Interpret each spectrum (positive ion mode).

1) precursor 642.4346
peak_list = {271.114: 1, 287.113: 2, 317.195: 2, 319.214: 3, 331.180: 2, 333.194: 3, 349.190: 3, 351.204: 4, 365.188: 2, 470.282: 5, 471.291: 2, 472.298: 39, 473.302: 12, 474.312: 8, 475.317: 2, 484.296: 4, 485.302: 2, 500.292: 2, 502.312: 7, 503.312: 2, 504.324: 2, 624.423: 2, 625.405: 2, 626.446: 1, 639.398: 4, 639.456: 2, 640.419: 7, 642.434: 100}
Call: No annotation. RT 360 s.

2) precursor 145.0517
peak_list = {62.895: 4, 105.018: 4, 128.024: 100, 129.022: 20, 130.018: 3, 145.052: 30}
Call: Ion C7H5N4+, likely [M+H]+ of C7H4N4; structure open. A better scan would help confirm this. RT 406 s.

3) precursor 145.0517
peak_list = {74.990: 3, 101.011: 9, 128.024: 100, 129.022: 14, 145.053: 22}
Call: Ion C7H5N4+, likely [M+H]+ of C7H4N4; structure open. A better scan would help confirm this. RT 396 s.

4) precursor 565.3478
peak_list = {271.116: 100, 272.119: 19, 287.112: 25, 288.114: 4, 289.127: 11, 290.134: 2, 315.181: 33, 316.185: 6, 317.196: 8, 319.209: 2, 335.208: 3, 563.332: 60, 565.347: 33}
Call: Formula candidates: C28H50N2NaO8+ (89% of fragment height). RT 360 s.

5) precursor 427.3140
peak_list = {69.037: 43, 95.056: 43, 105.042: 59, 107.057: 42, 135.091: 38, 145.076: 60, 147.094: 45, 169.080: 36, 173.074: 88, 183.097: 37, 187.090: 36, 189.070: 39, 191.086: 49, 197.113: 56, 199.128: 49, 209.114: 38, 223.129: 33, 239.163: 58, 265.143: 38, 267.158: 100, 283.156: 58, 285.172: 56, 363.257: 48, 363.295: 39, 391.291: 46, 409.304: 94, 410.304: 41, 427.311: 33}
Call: Neutral losses: 2 H2O to 391.291. Small ions: 145.076 C9H9N2+, 135.091 C8H11N2+. RT 348 s.

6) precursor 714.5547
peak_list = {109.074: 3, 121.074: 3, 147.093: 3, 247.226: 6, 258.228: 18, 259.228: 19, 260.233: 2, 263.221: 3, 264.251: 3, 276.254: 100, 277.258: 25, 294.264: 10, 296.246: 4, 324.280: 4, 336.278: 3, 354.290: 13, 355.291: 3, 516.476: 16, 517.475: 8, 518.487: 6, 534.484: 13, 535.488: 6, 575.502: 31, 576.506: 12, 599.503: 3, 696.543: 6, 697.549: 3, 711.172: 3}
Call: Likely the lipid HexCer 34:2;O3 (C40H75NO9, [M+H]+). RT 415 s.
Peak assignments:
- 247.226: C14H31O3+
- 259.228: C15H31O3+
- 276.254: C15H34NO3+
- 354.290: C25H38O+•
- 516.476: C34H62NO2+
- 517.475: C38H61+
- 575.502: C37H67O4+
- 696.543: C40H74NO8+

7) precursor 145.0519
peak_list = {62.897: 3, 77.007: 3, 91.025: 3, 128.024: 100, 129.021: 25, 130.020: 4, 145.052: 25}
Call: Ion C7H5N4+, likely [M+H]+ of C7H4N4; structure open. A better scan would help confirm this. RT 388 s.

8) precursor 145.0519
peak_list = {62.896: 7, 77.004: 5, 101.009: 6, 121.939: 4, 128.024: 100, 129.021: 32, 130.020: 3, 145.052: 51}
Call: Ion C7H5N4+, likely [M+H]+ of C7H4N4; structure open. A better scan would help confirm this. RT 410 s.

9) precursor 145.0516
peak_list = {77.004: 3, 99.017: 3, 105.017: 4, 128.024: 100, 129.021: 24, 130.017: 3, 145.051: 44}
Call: Ion C7H5N4+, likely [M+H]+ of C7H4N4; structure open. A better scan would help confirm this. RT 407 s.

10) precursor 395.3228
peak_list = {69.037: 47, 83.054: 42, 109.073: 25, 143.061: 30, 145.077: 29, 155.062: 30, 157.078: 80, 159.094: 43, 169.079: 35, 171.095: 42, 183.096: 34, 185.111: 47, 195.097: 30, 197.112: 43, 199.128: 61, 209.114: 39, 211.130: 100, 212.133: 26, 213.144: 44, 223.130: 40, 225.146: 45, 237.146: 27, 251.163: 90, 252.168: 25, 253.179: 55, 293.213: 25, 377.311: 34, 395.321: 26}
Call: Neutral losses: H2O to 377.311. RT 353 s.

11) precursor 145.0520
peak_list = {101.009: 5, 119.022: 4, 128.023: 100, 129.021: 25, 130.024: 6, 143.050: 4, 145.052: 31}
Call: Ion formula C7H5N4+; adduct and structure open. A better scan would help confirm this. RT 398 s.

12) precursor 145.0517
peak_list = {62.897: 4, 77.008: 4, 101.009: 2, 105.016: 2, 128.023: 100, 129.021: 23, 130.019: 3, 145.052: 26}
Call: Ion C7H5N4+, likely [M+H]+ of C7H4N4; structure open. A better scan would help confirm this. RT 409 s.

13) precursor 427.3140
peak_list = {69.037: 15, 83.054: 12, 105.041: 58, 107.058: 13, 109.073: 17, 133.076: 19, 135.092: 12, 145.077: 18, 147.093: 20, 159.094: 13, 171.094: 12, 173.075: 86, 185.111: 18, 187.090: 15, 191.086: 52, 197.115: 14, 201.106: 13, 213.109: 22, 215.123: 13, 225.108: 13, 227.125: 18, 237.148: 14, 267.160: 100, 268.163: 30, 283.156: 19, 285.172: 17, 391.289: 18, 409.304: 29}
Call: Small ions: 135.092 C8H11N2+, 133.076 C8H9N2+. RT 350 s.

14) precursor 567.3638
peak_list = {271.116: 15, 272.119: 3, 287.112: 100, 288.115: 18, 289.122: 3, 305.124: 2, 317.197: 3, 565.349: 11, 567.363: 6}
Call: Formula candidates: C28H52N2NaO8+ (100% of fragment height). RT 363 s.

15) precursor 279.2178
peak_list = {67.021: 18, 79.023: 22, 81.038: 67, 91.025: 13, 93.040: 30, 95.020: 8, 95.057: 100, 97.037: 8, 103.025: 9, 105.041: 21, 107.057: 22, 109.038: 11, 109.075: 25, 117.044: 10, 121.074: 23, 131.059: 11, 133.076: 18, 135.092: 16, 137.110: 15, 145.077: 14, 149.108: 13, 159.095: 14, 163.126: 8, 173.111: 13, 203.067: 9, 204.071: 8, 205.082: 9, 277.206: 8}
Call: Small ions: 149.108 C9H13N2+, 133.076 C8H9N2+. RT 350 s.

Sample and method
Source: Bondarzewia occidentalis
MS platform: impact HD
Study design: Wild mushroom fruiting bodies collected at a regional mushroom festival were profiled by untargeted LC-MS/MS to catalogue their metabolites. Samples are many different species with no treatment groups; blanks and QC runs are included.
Material: mushroom fruiting body tissue
Setting: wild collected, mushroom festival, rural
Extract: methanol
Title: Mount Pisgah Mushrooms 2019 Samples
Accession: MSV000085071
